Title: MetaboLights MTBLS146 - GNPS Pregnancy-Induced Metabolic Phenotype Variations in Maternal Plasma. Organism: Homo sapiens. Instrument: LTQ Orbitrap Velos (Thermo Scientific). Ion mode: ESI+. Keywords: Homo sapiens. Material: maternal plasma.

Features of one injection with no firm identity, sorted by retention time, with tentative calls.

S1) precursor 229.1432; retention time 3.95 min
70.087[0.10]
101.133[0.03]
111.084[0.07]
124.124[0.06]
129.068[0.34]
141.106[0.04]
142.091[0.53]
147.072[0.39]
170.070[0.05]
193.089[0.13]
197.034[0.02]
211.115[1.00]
Ion formula probably C12H21O4+. This scan alone may not settle the call. Some main peaks are unassigned, so the spectrum may be mixed.

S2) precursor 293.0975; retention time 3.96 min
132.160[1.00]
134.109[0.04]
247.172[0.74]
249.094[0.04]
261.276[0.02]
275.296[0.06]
Ion formula probably C10H17N2O8+. Another ion of the same compound would help confirm this. Some main peaks are unassigned, so the spectrum may be mixed.

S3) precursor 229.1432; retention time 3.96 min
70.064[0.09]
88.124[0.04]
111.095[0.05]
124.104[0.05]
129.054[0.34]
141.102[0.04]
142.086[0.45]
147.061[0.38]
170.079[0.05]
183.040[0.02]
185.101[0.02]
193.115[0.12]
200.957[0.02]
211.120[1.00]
Ion formula C12H21O4+; adduct and structure open. This scan alone may not settle the call. Some main peaks are unassigned, so the spectrum may be mixed.

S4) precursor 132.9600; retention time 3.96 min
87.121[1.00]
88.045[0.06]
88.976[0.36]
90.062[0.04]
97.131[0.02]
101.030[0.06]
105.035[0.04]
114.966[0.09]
Likely inorganic or metal-containing ion. This scan alone may not settle the call. Confidence 0.78.

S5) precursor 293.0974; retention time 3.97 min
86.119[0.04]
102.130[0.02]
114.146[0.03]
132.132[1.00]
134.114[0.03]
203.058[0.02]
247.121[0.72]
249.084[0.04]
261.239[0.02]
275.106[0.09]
Ion formula probably C10H17N2O8+. Another ion of the same compound would help confirm this. Some main peaks are unassigned, so the spectrum may be mixed.

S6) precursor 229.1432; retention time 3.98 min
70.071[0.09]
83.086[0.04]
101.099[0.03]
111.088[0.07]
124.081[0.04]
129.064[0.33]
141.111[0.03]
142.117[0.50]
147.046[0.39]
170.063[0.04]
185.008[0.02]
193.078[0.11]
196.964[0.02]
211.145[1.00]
Ion formula probably C12H21O4+. This scan alone may not settle the call. Some main peaks are unassigned, so the spectrum may be mixed.

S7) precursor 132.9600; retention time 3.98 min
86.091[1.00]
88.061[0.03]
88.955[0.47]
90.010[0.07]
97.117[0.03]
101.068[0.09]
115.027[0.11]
Likely inorganic or metal-containing ion. This scan alone may not settle the call. Confidence 0.78.

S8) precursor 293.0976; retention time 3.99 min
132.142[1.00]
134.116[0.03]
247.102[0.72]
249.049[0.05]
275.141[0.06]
Ion formula probably C10H17N2O8+. Another ion of the same compound would help confirm this. Some main peaks are unassigned, so the spectrum may be mixed.

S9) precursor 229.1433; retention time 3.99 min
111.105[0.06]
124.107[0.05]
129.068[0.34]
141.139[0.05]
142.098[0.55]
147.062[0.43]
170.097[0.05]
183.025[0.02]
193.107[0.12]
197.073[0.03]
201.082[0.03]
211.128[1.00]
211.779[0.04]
Ion formula C12H21O4+; adduct and structure open. This scan alone may not settle the call. Some main peaks are unassigned, so the spectrum may be mixed.

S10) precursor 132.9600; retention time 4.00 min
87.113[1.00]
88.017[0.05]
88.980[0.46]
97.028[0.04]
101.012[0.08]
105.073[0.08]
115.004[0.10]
Likely inorganic or metal-containing ion. This scan alone may not settle the call. Confidence 0.78.

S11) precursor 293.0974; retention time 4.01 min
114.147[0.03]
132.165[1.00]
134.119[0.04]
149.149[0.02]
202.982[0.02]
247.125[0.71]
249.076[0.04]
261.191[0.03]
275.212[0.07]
Ion formula probably C10H17N2O8+. Another ion of the same compound would help confirm this. Some main peaks are unassigned, so the spectrum may be mixed.

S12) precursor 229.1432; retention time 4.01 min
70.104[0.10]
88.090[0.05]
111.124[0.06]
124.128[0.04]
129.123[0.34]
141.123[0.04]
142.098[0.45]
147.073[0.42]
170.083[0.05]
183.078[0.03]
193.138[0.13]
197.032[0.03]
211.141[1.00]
Ion formula probably C12H21O4+. This scan alone may not settle the call. Some main peaks are unassigned, so the spectrum may be mixed.

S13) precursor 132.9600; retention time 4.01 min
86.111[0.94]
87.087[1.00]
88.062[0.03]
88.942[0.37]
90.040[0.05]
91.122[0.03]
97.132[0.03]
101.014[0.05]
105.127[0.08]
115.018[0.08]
Likely inorganic or metal-containing ion. This scan alone may not settle the call. Confidence 0.78.

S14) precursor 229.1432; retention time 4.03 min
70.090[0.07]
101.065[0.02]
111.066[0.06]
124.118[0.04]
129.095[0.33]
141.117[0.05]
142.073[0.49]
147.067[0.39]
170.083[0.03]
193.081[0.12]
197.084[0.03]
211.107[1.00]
Ion formula C12H21O4+; adduct and structure open. This scan alone may not settle the call. Some main peaks are unassigned, so the spectrum may be mixed.

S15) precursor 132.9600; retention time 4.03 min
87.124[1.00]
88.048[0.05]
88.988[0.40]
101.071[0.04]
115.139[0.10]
Likely inorganic or metal-containing ion. This scan alone may not settle the call. Confidence 0.78.

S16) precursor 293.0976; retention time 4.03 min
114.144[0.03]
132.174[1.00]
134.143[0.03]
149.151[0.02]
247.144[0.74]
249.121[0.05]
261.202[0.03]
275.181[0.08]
Ion formula probably C10H17N2O8+. Another ion of the same compound would help confirm this. Some main peaks are unassigned, so the spectrum may be mixed.

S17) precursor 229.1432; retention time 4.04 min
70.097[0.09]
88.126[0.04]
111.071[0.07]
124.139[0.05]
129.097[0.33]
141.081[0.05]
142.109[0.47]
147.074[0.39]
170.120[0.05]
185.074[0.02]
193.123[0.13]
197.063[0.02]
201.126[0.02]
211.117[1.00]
Ion formula probably C12H21O4+. This scan alone may not settle the call. Some main peaks are unassigned, so the spectrum may be mixed.

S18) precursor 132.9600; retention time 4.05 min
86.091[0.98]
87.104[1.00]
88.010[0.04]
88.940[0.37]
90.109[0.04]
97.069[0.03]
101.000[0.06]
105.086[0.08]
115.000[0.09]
Likely inorganic or metal-containing ion. This scan alone may not settle the call. Confidence 0.78.

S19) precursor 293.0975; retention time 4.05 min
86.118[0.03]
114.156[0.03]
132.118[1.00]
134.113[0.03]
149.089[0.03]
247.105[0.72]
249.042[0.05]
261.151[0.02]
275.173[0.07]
Ion formula probably C10H17N2O8+. Another ion of the same compound would help confirm this. Some main peaks are unassigned, so the spectrum may be mixed.

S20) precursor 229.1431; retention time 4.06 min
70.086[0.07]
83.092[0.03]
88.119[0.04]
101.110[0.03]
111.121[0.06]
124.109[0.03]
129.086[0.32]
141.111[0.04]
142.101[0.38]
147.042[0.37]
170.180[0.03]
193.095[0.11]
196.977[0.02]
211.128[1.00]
Ion formula probably C12H21O4+. This scan alone may not settle the call. Some main peaks are unassigned, so the spectrum may be mixed.

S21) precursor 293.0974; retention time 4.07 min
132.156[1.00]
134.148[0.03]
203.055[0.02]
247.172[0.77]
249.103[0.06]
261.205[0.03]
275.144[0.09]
Ion formula probably C10H17N2O8+. Another ion of the same compound would help confirm this. Some main peaks are unassigned, so the spectrum may be mixed.

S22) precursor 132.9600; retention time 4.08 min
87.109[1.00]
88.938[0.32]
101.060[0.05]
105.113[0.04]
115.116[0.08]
Likely inorganic or metal-containing ion. This scan alone may not settle the call. Confidence 0.78.

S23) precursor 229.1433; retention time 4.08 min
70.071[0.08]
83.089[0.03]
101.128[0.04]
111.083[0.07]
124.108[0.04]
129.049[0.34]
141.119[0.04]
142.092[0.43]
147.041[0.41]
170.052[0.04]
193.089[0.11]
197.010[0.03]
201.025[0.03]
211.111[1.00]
Ion formula C12H21O4+; adduct and structure open. This scan alone may not settle the call. Some main peaks are unassigned, so the spectrum may be mixed.

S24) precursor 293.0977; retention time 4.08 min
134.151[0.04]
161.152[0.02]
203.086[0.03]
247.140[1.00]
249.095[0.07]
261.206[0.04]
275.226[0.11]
Ion formula probably C10H17N2O8+. Another ion of the same compound would help confirm this. Some main peaks are unassigned, so the spectrum may be mixed.

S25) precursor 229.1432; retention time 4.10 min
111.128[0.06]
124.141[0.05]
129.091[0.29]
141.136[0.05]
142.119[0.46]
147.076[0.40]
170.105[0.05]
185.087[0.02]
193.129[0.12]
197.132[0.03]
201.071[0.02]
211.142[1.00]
Ion formula probably C12H21O4+. This scan alone may not settle the call. Some main peaks are unassigned, so the spectrum may be mixed.

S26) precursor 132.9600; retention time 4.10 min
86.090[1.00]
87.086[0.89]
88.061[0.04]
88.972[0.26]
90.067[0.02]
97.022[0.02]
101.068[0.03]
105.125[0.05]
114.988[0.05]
Likely inorganic or metal-containing ion. This scan alone may not settle the call. Confidence 0.78.

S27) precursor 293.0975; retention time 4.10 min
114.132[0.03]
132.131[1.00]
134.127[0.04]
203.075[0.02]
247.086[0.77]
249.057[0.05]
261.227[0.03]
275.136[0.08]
Ion formula probably C10H17N2O8+. Another ion of the same compound would help confirm this. Some main peaks are unassigned, so the spectrum may be mixed.

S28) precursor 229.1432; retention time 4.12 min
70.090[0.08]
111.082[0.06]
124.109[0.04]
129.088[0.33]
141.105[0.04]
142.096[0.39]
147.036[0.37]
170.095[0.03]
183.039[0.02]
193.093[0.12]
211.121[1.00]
Ion formula probably C12H21O4+. This scan alone may not settle the call. Some main peaks are unassigned, so the spectrum may be mixed.

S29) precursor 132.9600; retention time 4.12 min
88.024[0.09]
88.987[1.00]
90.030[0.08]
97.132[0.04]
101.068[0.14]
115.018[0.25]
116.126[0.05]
Likely inorganic or metal-containing ion. This scan alone may not settle the call. Confidence 0.78.
